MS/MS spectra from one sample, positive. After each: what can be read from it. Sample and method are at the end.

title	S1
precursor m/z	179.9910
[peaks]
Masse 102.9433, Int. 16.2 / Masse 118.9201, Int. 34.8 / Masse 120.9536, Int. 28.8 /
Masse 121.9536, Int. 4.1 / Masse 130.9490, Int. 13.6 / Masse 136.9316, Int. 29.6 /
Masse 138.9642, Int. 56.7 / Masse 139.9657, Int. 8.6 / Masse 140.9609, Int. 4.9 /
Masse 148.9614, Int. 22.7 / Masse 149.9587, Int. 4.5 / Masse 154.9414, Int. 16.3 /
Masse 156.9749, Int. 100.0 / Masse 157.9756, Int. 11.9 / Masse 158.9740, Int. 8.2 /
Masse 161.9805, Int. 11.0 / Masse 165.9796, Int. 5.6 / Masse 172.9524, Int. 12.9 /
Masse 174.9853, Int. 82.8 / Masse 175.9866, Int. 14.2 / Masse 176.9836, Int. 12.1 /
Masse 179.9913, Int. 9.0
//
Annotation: Reads as inorganic or metal-containing ion. Eluted at 0.3 min.

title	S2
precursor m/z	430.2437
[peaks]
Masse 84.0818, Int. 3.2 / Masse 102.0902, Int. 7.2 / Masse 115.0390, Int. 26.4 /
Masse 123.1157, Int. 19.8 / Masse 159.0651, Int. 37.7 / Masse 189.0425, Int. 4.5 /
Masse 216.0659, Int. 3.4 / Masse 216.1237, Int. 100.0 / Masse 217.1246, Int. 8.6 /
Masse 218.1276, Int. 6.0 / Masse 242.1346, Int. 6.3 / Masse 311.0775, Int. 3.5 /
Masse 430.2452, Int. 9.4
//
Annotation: [M+H]+ of C21H35NO8, probably COC(=O)CCC(=O)OCCN1C(C)(C)CC(OC(=O)CCC(=O)OC)CC1(C)C. Class: Carboxylic acids and derivatives. Eluted at 3.5 min.
Peak formulas, by exact mass: m/z 102.0902 C5H12NO+ | m/z 115.0390 C5H7O3+ (*C(=O)CCC(=O)OC) | m/z 123.1157 C9H15+ | m/z 159.0651 C7H11O4+ (*CCOC(=O)CCC(=O)OC) | m/z 216.1237 C10H18NO4+ | m/z 430.2452 C21H36NO8+ precursor
Possible structures for C21H35NO8 [M+H]+ (probability): COC(=O)CCC(=O)OCCN1C(C)(C)CC(OC(=O)CCC(=O)OC)CC1(C)C 0.78 | other 0.22

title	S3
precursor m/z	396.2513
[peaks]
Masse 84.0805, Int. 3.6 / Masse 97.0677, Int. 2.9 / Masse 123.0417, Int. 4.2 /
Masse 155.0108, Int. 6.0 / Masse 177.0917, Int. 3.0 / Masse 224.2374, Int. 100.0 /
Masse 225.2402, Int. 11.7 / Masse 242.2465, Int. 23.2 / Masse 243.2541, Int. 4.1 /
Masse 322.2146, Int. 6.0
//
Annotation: Likely formula C18H38NO6P ([M+H]+, ion C18H39NO6P+). Eluted at 5.7 min.
Peak formulas, by exact mass: m/z 155.0108 C3H8O5P+ | m/z 224.2374 C15H30N+ | m/z 242.2465 C15H32NO+ | m/z 322.2146 C15H33NO4P+ (C3H6O2 lost)

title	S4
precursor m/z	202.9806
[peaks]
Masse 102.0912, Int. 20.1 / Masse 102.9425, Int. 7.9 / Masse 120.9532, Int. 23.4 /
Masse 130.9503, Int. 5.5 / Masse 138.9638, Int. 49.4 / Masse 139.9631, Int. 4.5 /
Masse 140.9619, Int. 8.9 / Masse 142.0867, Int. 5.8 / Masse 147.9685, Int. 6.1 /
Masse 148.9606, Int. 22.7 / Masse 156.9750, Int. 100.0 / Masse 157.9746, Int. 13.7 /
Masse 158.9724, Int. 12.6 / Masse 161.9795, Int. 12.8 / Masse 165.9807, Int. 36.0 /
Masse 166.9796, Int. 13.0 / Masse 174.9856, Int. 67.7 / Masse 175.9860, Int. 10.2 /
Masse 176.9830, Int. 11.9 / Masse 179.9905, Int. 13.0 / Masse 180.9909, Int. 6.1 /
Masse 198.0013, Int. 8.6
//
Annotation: Reads as inorganic or metal-containing ion. Eluted at 0.2 min.

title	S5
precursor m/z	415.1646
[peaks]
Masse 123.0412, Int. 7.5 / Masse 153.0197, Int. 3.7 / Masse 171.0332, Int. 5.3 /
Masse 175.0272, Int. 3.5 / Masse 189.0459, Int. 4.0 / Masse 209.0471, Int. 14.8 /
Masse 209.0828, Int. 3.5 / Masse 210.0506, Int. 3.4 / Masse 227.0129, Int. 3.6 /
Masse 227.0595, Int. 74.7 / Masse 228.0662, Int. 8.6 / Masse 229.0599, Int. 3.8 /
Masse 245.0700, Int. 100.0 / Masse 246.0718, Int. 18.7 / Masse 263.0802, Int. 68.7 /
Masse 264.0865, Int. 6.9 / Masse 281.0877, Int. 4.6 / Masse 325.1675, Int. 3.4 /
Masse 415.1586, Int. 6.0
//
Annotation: Candidate ion formulas, none certain: C17H27N4O6S+ (score 0.10, explains 100%). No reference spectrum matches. Eluted at 3.6 min.

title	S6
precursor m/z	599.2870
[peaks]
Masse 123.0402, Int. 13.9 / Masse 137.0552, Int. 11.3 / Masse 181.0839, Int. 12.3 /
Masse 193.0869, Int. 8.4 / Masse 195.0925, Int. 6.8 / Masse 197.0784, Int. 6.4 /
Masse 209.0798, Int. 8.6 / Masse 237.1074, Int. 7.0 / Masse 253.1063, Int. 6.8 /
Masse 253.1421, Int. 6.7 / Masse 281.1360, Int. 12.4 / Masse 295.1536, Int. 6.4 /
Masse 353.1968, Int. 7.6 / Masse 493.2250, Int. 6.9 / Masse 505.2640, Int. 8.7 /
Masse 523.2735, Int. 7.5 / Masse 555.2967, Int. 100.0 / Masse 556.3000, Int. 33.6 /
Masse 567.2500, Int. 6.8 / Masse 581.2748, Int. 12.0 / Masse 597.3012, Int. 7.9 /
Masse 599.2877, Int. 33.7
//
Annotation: Tentative composition C34H39N4O6+. Eluted at 7.4 min.
Peak formulas, by exact mass: m/z 253.1063 C13H17O5+ | m/z 493.2250 C30H29N4O3+ | m/z 505.2640 C32H33N4O2+ (C2H6O4 lost) | m/z 523.2735 C32H35N4O3+ (C2H4O3 lost) | m/z 555.2967 C33H39N4O4+ (CO2 lost) | m/z 581.2748 C34H37N4O5+ (H2O lost) | m/z 599.2877 C34H39N4O6+ precursor
Possible structures for C34H38N4O6 [M+H]+ (probability): C=Cc1c2[nH]c(c1C)C=C1NC(=C(CC(=O)O)c3[nH]c(c(C)c3C(=O)O)C=c3[nH]c(c(C)c3CC)=C2)C(CCC(=O)O)C1C 0.31 | other 0.69

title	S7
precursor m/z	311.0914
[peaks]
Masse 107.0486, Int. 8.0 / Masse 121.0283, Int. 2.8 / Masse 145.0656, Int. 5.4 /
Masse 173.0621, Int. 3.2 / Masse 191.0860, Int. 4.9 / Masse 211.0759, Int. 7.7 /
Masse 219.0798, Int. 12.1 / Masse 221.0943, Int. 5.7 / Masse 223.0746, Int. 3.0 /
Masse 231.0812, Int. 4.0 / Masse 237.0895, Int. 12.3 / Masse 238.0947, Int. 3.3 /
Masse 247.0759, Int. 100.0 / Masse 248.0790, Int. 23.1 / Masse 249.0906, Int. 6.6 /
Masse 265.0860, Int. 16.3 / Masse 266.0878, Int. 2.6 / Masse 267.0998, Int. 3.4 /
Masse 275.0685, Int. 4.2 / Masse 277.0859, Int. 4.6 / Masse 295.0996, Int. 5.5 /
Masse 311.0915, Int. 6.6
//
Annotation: Likely formula C18H14O5 ([M+H]+, ion C18H15O5+). Eluted at 3.5 min.
Peak formulas, by exact mass: m/z 107.0486 C7H7O+ | m/z 145.0656 C10H9O+ | m/z 191.0860 C15H11+ | m/z 211.0759 C14H11O2+ | m/z 219.0798 C16H11O+ (C2H4O4 lost) | m/z 231.0812 C17H11O+ (CH4O4 lost) | m/z 237.0895 C16H13O2+ (C2H2O3 lost) | m/z 247.0759 C17H11O2+ (CH2O2 + H2O lost) | m/z 249.0906 C17H13O2+ (CH2O3 lost) | m/z 265.0860 C17H13O3+ (CH2O2 lost) | m/z 275.0685 C18H11O3+ (2 H2O lost) | m/z 311.0915 C18H15O5+ precursor

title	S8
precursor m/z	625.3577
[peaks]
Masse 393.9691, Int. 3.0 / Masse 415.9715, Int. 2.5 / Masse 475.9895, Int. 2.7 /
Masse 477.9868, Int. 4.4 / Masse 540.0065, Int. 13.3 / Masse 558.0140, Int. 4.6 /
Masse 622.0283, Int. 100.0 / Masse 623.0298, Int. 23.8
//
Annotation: Composition C34H49N4O7+; not identified further. This scan alone may not settle the call. Some main peaks are unassigned, so the spectrum may be mixed. Eluted at 4.2 min.

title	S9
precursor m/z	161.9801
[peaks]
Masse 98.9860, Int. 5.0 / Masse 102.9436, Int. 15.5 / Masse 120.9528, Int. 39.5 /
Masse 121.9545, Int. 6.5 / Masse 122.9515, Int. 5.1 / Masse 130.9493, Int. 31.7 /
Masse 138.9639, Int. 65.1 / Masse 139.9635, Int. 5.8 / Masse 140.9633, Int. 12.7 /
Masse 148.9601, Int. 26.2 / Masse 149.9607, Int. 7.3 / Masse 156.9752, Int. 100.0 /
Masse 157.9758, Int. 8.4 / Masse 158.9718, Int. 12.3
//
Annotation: Reads as inorganic or metal-containing ion. Eluted at 0.3 min.

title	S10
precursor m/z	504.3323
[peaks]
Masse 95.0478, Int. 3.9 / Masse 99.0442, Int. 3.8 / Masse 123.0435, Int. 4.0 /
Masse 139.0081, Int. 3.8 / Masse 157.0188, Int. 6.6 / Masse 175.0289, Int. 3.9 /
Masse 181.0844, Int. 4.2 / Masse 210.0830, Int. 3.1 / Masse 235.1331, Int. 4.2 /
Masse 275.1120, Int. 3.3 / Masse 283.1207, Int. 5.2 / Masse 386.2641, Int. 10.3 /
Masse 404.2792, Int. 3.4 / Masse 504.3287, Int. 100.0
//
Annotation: Tentative composition C27H47NNaO6+. This scan alone may not settle the call. Eluted at 4.8 min.
Peak formulas, by exact mass: m/z 95.0478 C4H8NaO+ | m/z 99.0442 C5H7O2+ | m/z 504.3287 C27H47NNaO6+ precursor

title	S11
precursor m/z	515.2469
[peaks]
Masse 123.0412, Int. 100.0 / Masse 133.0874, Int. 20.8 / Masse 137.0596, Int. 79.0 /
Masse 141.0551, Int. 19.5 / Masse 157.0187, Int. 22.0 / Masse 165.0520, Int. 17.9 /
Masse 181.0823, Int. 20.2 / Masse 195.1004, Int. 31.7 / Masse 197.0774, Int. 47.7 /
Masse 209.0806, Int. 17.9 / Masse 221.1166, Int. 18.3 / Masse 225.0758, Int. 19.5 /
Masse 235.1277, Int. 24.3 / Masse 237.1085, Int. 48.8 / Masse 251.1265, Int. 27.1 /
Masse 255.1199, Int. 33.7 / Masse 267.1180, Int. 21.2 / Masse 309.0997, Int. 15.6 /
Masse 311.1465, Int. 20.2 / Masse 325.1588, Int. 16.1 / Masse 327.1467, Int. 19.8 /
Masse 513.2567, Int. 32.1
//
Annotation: Likely formula C23H40O11 ([M+Na]+, ion C23H40NaO11+). This scan alone may not settle the call. Eluted at 7.1 min.
Peak formulas, by exact mass: m/z 141.0551 C7H9O3+ | m/z 225.0758 C11H13O5+ | m/z 311.1465 C14H24NaO6+ | m/z 327.1467 C16H23O7+

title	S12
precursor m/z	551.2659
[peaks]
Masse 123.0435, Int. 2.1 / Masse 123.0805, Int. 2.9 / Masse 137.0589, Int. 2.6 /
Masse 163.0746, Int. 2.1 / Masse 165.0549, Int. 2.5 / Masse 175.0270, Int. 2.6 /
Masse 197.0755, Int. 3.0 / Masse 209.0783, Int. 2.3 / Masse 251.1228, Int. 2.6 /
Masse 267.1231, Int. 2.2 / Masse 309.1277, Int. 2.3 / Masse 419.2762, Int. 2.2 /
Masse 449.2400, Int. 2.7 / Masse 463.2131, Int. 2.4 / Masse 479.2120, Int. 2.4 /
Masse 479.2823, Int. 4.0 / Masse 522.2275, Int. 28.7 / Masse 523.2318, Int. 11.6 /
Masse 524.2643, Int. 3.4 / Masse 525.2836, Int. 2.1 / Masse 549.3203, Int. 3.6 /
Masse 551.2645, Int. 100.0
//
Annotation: Likely formula C33H34N4O4 ([M+H]+, ion C33H35N4O4+). Class: Tetrapyrroles and derivatives. This scan alone may not settle the call. Eluted at 7.0 min.
Peak formulas, by exact mass: m/z 123.0805 C8H11O+ | m/z 309.1277 C23H17O+ | m/z 463.2131 C29H27N4O2+ (C4H8O2 lost) | m/z 479.2120 C29H27N4O3+ (C4H8O lost) | m/z 479.2823 C31H35N4O+ (C2O3 lost) | m/z 551.2645 C33H35N4O4+ precursor
Possible structures for C33H34N4O4 [M+H]+ (probability): CCCC1=C(C)c2cc3nc(cc4[nH]c(cc5[nH]c6c(c1n2)C(=O)OC(=O)c6c5C)C(CC)C4C)C(C(C)=O)=C3C 0.12 | CCC1=C(C)C2=NC1=CC1=NC3=C(C(=O)OC(=O)C3=C1C)C1=NC(=CC3=NC(=C2)C(CC)=C3C)C(C)C1CCCO (in silico) 0.03 | other 0.85

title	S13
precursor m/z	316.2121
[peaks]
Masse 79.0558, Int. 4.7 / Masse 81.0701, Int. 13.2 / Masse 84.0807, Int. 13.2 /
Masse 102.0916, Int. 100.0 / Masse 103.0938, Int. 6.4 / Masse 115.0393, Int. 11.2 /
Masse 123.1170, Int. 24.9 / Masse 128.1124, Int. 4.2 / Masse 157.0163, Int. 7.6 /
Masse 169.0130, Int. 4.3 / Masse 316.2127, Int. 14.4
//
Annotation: Likely formula C16H29NO5 ([M+H]+, ion C16H30NO5+). Class: Fatty Acyls. Eluted at 2.5 min.
Peak formulas, by exact mass: m/z 81.0701 C6H9+ | m/z 84.0807 C5H10N+ | m/z 102.0916 C5H12NO+ | m/z 115.0393 C5H7O3+ | m/z 123.1170 C9H15+ | m/z 316.2127 C16H30NO5+ precursor
Possible structures for C16H29NO5 [M+H]+ (probability): COC(=O)CCC(=O)OCCN1C(C)(C)CC(O)CC1(C)C 0.11 | CC1(C)CC(OC(=O)CCCC(=O)O)CC(C)(C)N1CCO (in silico) 0.03 | COC(=O)CCC(=O)OC1CC(C)(C)N(CCO)C(C)(C)C1 (in silico) 0.03 | other 0.83

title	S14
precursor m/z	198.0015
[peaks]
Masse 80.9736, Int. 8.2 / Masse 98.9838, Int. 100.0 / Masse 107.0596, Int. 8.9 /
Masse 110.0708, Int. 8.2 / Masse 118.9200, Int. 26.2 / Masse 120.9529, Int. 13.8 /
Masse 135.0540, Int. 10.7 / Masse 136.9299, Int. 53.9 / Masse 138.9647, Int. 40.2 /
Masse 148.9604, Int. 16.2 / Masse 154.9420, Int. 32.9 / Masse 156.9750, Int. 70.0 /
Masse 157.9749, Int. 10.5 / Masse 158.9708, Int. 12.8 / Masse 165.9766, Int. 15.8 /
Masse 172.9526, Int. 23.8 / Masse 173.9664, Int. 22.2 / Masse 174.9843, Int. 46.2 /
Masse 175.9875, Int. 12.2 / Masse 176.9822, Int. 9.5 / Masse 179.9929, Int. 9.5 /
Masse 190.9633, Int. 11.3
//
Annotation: Reads as inorganic or metal-containing ion. Eluted at 0.2 min.

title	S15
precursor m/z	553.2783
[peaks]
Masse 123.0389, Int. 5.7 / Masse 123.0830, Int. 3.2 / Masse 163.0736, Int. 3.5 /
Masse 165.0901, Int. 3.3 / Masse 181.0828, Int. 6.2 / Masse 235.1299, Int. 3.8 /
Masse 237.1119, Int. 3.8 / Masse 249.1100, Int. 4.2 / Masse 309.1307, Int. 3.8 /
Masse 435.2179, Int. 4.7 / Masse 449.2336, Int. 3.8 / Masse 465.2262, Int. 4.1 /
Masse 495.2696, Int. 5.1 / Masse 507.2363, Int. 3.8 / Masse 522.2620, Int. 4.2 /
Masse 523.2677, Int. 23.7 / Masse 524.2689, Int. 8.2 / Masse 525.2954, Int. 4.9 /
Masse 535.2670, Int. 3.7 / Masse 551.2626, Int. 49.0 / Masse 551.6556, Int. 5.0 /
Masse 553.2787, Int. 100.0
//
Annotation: Tentative composition C30H42NaO8+. This scan alone may not settle the call. Eluted at 6.8 min.

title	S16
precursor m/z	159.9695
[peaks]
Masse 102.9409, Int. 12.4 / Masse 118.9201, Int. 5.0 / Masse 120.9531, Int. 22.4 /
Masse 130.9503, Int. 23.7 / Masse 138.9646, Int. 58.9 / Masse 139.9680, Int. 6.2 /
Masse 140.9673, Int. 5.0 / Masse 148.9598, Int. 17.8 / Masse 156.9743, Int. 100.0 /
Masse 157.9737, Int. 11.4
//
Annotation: Reads as inorganic or metal-containing ion. Eluted at 0.2 min.

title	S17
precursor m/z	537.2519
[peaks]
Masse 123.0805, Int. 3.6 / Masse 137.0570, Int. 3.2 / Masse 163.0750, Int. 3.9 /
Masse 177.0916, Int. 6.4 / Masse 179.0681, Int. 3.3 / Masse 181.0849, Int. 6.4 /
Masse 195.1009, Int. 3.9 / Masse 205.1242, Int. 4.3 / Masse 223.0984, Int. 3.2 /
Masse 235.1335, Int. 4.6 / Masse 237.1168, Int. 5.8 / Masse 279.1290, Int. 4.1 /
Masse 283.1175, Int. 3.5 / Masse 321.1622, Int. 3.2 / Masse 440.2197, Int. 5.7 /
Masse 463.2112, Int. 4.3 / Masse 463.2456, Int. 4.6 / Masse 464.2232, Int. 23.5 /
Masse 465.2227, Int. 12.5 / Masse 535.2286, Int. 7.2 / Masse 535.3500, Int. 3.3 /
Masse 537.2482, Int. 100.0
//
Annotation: Likely formula C32H32N4O4 ([M+H]+, ion C32H33N4O4+). This scan alone may not settle the call. Eluted at 7.5 min.
Peak formulas, by exact mass: m/z 123.0805 C8H11O+ | m/z 283.1175 C15H15N4O2+ | m/z 440.2197 C29H30NO3+ (C3H3N3O lost) | m/z 463.2112 C29H27N4O2+ (C3H6O2 lost) | m/z 464.2232 C31H30NO3+ (CH3N3O lost) | m/z 537.2482 C32H33N4O4+ precursor
Possible structures for C32H32N4O4 [M+H]+ (probability): C=Cc1c(C)c2cc3nc(cc4[nH]c(cc5nc(cc1[nH]2)C(C)=C5CC)c(C)c4C(=O)O)C(CCC(=O)O)=C3C 0.08 | CCC1=C(C)C2=CC3=NC(=CC4=NC(=CC5=NC(=CC1=N2)C(C)=C5)C(C)=C4CCC(=O)O)C(CCC(=O)O)=C3C 0.04 | other 0.88

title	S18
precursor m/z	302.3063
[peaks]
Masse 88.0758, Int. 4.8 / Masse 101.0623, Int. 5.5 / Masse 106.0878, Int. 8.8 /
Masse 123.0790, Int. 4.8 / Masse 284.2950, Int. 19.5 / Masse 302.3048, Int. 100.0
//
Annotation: Composition C18H40NO2+; not identified further. This scan alone may not settle the call. Eluted at 5.9 min.
Peak formulas, by exact mass: m/z 88.0758 C4H10NO+ | m/z 284.2950 C18H38NO+ (H2O lost) | m/z 302.3048 C18H40NO2+ precursor
Possible structures (probability): stearic acid, CCCCCCCCCCCCCCCCCC(=O)O as [M+NH4]+ 0.27 | 2,2'-(Tetradecylimino)diethanol, CCCCCCCCCCCCCCN(CCO)CCO as [M+H]+ 0.05 | other 0.68

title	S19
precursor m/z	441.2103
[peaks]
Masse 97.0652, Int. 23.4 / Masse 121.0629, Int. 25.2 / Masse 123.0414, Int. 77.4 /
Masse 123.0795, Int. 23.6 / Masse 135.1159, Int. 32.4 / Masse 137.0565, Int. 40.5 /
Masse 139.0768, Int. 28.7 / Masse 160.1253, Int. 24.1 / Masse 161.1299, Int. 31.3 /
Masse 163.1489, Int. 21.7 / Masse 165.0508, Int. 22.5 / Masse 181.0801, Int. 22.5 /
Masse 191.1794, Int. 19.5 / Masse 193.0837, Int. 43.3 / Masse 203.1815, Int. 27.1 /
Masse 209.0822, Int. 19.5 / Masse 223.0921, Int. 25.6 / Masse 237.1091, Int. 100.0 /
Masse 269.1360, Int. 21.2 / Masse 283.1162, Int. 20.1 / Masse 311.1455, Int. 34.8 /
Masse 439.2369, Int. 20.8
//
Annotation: Likely formula C20H34O9 ([M+Na]+, ion C20H34NaO9+). This scan alone may not settle the call. Eluted at 7.5 min.
Peak formulas, by exact mass: m/z 97.0652 C6H9O+ | m/z 123.0795 C8H11O+ | m/z 135.1159 C10H15+ | m/z 139.0768 C8H11O2+ | m/z 163.1489 C12H19+ | m/z 191.1794 C14H23+ | m/z 269.1360 C12H22NaO5+ | m/z 311.1455 C14H24NaO6+

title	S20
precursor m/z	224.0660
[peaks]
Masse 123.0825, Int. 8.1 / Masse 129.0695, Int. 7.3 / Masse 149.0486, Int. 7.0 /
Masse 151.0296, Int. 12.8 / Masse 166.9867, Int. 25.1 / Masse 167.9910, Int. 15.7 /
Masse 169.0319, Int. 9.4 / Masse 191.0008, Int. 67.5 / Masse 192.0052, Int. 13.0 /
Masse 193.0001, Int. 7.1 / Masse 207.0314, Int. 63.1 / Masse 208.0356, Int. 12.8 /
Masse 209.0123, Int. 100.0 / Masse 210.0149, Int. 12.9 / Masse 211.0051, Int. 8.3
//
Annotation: Reads as metal adduct ion. Eluted at 4.9 min.

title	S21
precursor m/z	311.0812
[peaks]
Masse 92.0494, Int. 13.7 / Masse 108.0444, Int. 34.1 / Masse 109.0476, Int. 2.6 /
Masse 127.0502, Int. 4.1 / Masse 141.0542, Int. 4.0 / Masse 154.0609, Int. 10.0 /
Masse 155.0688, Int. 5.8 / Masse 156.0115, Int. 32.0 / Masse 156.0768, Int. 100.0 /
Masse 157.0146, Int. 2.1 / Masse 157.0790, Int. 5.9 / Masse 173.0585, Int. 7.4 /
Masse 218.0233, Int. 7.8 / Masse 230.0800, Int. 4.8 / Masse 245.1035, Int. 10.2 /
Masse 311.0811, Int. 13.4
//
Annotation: [M+H]+ of C12H14N4O4S, probably Sulfadimethoxine, COc1cc(NS(=O)(=O)c2ccc(N)cc2)nc(OC)n1. Class: Benzene and substituted derivatives. Eluted at 3.9 min.
Peak formulas, by exact mass: m/z 92.0494 C6H6N+ (*c1ccc(N)cc1) | m/z 108.0444 C6H6NO+ | m/z 127.0502 C5H7N2O2+ | m/z 141.0542 C7H9O3+ | m/z 154.0609 C6H8N3O2+ (*Nc1cc(OC)nc(OC)n1) | m/z 156.0115 C6H6NO2S+ (*S(=O)(=O)c1ccc(N)cc1) | m/z 156.0768 C6H10N3O2+ (*Nc1cc(OC)nc(OC)n1) | m/z 218.0233 C6H8N3O4S+ (*S(=O)(=O)Nc1cc(OC)nc(OC)n1) | m/z 245.1035 C12H13N4O2+ (H2O2S lost) | m/z 311.0811 C12H15N4O4S+ precursor
Possible structures for C12H14N4O4S [M+H]+ (probability): Sulfadimethoxine, COc1cc(NS(=O)(=O)c2ccc(N)cc2)nc(OC)n1 0.79 | sulphamoprine, COc1cc(OC)nc(NS(=O)(=O)c2ccc(N)cc2)n1 0.09 | Sulfadoxine, COc1ncnc(NS(=O)(=O)c2ccc(N)cc2)c1OC 0.05 | other 0.07

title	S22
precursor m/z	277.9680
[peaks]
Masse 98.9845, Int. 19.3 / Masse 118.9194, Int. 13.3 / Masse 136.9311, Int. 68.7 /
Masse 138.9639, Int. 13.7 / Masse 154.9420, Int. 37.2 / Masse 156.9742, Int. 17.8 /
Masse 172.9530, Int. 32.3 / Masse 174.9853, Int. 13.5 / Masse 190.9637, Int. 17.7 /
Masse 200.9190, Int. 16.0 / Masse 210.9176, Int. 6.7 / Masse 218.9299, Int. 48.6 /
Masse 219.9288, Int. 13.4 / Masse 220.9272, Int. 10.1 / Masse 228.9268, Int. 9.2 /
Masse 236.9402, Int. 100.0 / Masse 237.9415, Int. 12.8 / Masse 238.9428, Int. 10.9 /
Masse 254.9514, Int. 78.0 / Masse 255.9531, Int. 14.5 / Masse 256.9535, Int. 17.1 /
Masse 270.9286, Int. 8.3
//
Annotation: Reads as inorganic or metal-containing ion. Eluted at 0.3 min.

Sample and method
Organism or sample type: Ceratotherium simum simum
Acquired on: maXis
Preparation in this study: Fecal samples extracted with methanol; C18 reversed-phase UHPLC on Bruker maXis QTOF, positive mode LC-MS/MS.
Sample: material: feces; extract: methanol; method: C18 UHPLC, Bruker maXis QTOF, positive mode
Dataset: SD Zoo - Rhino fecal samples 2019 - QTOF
